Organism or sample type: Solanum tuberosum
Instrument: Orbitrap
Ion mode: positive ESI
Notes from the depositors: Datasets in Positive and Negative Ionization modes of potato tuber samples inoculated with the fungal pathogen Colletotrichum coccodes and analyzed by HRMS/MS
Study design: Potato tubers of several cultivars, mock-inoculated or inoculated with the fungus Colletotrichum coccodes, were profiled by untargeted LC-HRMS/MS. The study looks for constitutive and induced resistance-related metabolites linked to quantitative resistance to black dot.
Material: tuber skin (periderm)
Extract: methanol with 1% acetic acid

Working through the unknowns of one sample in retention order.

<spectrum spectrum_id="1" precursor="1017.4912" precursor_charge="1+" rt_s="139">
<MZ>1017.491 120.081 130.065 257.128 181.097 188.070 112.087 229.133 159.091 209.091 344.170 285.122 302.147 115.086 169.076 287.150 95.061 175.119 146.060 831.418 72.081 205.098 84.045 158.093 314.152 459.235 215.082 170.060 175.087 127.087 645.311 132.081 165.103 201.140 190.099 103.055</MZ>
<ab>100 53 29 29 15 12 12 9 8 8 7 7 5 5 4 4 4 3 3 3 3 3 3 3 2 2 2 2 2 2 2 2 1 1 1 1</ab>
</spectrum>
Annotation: Ion formula probably C52H65N12O10+. (p = 0.66)

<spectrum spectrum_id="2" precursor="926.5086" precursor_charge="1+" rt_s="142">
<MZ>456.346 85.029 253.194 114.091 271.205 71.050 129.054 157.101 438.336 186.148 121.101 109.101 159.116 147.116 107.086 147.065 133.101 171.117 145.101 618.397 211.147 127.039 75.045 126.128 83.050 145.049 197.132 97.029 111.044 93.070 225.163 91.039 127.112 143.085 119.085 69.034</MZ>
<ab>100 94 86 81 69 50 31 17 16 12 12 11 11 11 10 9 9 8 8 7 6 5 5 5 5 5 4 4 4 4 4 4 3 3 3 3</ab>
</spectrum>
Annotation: Assigned ions: 456.346 C29H46NO3+, 85.029 C4H5O2+. Ion formula probably C47H76NO17+. (p = 0.69).
Ranked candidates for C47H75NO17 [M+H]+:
- CC(=O)N1CC(C)CCC12OC1CC3C4CC=C5CC(OC6OC(CO)C(O)C(OC7OC(CO)C(O)C(O)C7O)C6OC6OC(C)C(O)C(O)C6O)CCC5(C)C4CCC3(C)C1C2C (in silico) (11%)
- CC(=O)OCC1OC(OC2C(CO)OC(OC3CCC4(C)C(=CCC5C4CCC4(C)C5CC5OC6(CCC(C)CN6)C(C)C54)C3)C(OC3OC(C)C(O)C(O)C3O)C2O)C(O)C(O)C1O (3%)
- not listed (86%)

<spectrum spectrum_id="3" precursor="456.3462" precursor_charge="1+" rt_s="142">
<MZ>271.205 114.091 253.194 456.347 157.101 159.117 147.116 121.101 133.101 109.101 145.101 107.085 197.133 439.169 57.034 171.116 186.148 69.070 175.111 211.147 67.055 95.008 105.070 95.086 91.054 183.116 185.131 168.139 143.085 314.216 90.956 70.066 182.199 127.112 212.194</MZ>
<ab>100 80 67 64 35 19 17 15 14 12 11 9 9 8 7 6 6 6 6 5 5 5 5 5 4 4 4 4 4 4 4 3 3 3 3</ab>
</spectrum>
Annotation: [M+H]+ of C29H45NO3; best candidate, uncertain: N-Acetylsolasodine, CC(=O)N1CC(C)CCC12OC1CC3C4CC=C5CC(O)CCC5(C)C4CCC3(C)C1C2C. (p = 0.55).
Ranked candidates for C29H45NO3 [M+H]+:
- N-Acetylsolasodine, CC(=O)N1CC(C)CCC12OC1CC3C4CC=C5CC(O)CCC5(C)C4CCC3(C)C1C2C (55%)
- CC(=O)NCC(C)CCC1=C(C)C2C(CC3C4CC=C5CC(O)CCC5(C)C4CCC32C)O1 (5%)
- not listed (40%)

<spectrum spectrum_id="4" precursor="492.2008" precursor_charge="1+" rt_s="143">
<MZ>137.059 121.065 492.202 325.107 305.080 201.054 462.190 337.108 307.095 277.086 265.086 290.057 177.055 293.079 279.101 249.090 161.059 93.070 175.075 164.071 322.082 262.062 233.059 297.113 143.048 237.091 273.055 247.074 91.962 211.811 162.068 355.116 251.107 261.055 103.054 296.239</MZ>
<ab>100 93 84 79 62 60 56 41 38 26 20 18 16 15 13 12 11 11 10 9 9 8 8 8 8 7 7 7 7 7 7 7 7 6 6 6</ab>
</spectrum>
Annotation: Peaks explained: 325.107 C19H17O5+, 137.059 C8H9O2+, 121.065 C8H9O+. [M+H]+ of C28H29NO7; best candidate, uncertain: COc1cc(C2Oc3c(OC)cc(C=CC(=O)NCCc4ccc(O)cc4)cc3C2CO)ccc1O. (p = 0.53).
Ranked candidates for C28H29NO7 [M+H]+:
- COc1cc(C2Oc3c(OC)cc(C=CC(=O)NCCc4ccc(O)cc4)cc3C2CO)ccc1O (53%)
- not listed (47%)

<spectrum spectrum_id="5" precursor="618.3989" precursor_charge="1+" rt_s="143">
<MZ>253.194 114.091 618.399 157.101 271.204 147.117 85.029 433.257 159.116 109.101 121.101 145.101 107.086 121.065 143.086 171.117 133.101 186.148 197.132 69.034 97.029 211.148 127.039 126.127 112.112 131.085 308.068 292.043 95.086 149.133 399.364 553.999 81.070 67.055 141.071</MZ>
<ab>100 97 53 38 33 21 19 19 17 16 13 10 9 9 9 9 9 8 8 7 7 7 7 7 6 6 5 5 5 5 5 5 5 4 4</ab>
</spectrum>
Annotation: Main product ions: 157.101 C12H13+, 147.117 C11H15+, 114.091 C6H12NO+, 85.029 C4H5O2+. Ion C35H56NO8+, likely [M+H]+ of C35H55NO8; structure open. (p = 0.97).
Ranked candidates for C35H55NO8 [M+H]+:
- CC(=O)N1CC(C)CCC12OC1CC3C4CC=C5CC(OC6OC(CO)C(O)C(O)C6O)CCC5(C)C4CCC3(C)C1C2C (in silico) (21%)
- not listed (79%)

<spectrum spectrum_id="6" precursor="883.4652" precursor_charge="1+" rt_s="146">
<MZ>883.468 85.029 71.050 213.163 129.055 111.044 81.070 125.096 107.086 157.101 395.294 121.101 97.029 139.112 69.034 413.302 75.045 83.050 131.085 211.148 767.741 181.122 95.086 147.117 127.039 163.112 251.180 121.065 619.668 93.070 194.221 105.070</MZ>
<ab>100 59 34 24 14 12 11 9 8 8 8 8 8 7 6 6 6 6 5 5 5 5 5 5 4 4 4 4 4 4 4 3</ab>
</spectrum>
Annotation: Small ions: 85.029 C4H5O2+, 81.070 C6H9+, 71.050 C4H7O+.

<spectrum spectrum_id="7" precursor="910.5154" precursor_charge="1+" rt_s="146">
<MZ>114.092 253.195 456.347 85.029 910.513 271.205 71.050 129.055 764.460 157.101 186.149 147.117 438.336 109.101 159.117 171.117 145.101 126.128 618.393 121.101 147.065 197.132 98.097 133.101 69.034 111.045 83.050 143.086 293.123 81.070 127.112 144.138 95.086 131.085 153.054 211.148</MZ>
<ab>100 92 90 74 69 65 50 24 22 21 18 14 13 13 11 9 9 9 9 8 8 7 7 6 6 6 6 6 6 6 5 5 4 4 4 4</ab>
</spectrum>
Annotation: Fragment formulas: 456.347 C29H46NO3+, 253.195 C19H25+, 114.092 C6H12NO+, 85.029 C4H5O2+. Ion C47H76NO16+, likely [M+H]+ of C47H75NO16; structure open. Class: Steroids and steroid derivatives. (p = 0.86).
Ranked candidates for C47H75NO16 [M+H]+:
- CC(=O)OC1CC(C)CN2C3CC4C5CC=C6CC(OC7OC(CO)C(OC8OC(C)C(O)C(O)C8O)C(O)C7OC7OC(C)C(O)C(O)C7O)CCC6(C)C5CCC4(C)C3C(C)C12 (25%)
- CC(=O)N1CC(C)CCC12OC1CC3C4CC=C5CC(OC6OC(CO)C(OC7OC(C)C(O)C(O)C7O)C(O)C6OC6OC(C)C(O)C(O)C6O)CCC5(C)C4CCC3(C)C1C2C (in silico) (11%)
- not listed (64%)

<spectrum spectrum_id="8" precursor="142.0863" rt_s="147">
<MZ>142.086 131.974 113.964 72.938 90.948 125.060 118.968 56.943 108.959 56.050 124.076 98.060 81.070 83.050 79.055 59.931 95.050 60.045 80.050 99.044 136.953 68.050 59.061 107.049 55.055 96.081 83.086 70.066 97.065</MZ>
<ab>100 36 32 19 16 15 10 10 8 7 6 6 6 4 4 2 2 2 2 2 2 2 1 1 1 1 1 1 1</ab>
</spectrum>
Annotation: Fragment formulas: 125.060 C7H9O2+, 124.076 C7H10NO+, 98.060 C5H8NO+, 83.050 C5H7O+, 81.070 C6H9+, 56.050 C3H6N+. Composition C7H12NO2+; not identified further.

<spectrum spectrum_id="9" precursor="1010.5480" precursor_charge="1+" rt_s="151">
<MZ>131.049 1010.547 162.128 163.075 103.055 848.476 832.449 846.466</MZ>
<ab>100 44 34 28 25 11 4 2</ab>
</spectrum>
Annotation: Small ions: 162.128 C11H16N+, 103.055 C8H7+.

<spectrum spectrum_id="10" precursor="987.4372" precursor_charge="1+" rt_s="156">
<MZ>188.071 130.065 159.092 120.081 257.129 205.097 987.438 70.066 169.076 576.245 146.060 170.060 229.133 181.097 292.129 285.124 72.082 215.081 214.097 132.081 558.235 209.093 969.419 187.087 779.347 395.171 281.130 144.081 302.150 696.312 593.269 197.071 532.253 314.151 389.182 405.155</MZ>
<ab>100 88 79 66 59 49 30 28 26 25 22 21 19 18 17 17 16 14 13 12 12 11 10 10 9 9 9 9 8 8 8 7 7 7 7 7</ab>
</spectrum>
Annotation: Ion formula probably C51H59N10O11+. (p = 0.58)

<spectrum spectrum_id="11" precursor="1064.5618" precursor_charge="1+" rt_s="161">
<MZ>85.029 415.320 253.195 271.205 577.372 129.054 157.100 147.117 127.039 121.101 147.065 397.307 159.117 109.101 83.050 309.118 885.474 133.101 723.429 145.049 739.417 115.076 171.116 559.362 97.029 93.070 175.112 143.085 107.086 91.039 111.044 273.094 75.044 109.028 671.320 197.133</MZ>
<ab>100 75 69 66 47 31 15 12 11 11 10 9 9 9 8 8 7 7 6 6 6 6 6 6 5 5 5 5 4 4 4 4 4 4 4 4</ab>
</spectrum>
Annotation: Tentatively CC1=C(CCC(C)COC2OC(CO)C(O)C(O)C2O)OC2CC3C4CC=C5CC(OC6OC(CO)C(OC7OC(CO)C(O)C(O)C7O)C(O)C6OC6OC(C)C(O)C(O)C6O)CCC5(C)C4CCC3(C)C12 or a related isomer (C51H82O22, [M+NH4]+). (p = 0.52).
Ranked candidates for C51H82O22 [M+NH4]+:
- CC1=C(CCC(C)COC2OC(CO)C(O)C(O)C2O)OC2CC3C4CC=C5CC(OC6OC(CO)C(OC7OC(CO)C(O)C(O)C7O)C(O)C6OC6OC(C)C(O)C(O)C6O)CCC5(C)C4CCC3(C)C12 (16%)
- Pseudoprotogracillin, CC1=C(CCC(C)COC2OC(CO)C(O)C(O)C2O)OC2CC3C4CC=C5CC(OC6OC(CO)C(O)C(OC7OC(CO)C(O)C(O)C7O)C6OC6OC(C)C(O)C(O)C6O)CCC5(C)C4CCC3(C)C12 (7%)
- CC1=C(CCC(C)COC2OC(CO)C(O)C(O)C2O)OC2CC3C4CC=C5CC(OC6OC(CO)C(O)C(O)C6OC6OC(C)C(OC7OC(CO)C(O)C(O)C7O)C(O)C6O)CCC5(C)C4CCC3(C)C12 (4%)
- not listed (73%)

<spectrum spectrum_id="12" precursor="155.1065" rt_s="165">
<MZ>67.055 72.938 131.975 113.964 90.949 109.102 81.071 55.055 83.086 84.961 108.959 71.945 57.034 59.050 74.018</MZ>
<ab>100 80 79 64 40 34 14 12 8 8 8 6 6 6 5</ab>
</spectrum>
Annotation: Main product ions: 109.102 C8H13+, 83.086 C6H11+, 81.071 C6H9+, 67.055 C5H7+, 57.034 C3H5O+, 55.055 C4H7+. Ion C9H15O2+, likely [M+H]+ of C9H14O2; structure open. Some main peaks are unassigned, so the spectrum may be mixed.

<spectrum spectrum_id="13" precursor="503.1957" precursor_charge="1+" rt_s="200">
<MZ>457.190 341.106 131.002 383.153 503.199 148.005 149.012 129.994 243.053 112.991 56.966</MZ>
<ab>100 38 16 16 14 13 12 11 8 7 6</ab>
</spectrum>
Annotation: Formula candidates: C24H31N4O6S+ (94% of fragment height). Losses from the precursor: CH2O2 to 457.190.

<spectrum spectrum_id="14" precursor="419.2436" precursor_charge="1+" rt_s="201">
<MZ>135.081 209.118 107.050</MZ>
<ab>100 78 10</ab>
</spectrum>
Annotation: [M+H]+ of C24H34O6, probably CC(C)OCC(O)COc1ccc(C(C)(C)c2ccc(OCC(O)CO)cc2)cc1. Class: Benzene and substituted derivatives. (p = 0.72).
Ranked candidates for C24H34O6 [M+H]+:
- CC(C)OCC(O)COc1ccc(C(C)(C)c2ccc(OCC(O)CO)cc2)cc1 (72%)
- not listed (28%)

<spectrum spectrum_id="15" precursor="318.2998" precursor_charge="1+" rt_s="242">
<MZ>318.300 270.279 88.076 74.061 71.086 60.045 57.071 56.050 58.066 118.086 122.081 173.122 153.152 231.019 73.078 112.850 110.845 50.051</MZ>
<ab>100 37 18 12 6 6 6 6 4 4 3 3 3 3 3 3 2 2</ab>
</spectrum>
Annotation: Fragment formulas: 270.279 C17H36NO+, 88.076 C4H10NO+, 74.061 C3H8NO+. Tentatively N,N-bis(2-hydroxyethyl)tetradecan-1-amine oxide, CCCCCCCCCCCCCC[N+]([O-])(CCO)CCO or a related isomer (C18H39NO3, [M+H]+). (p = 0.66).
Ranked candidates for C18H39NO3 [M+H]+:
- N,N-bis(2-hydroxyethyl)tetradecan-1-amine oxide, CCCCCCCCCCCCCC[N+]([O-])(CCO)CCO (66%)
- not listed (34%)

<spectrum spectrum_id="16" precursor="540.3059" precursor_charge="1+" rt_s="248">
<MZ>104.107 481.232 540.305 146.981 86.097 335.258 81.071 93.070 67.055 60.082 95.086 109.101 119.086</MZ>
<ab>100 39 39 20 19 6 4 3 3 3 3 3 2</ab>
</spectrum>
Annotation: Ion C26H48NNaO7P+, likely [M+Na]+ of C26H48NO7P; structure open. (p = 0.96)
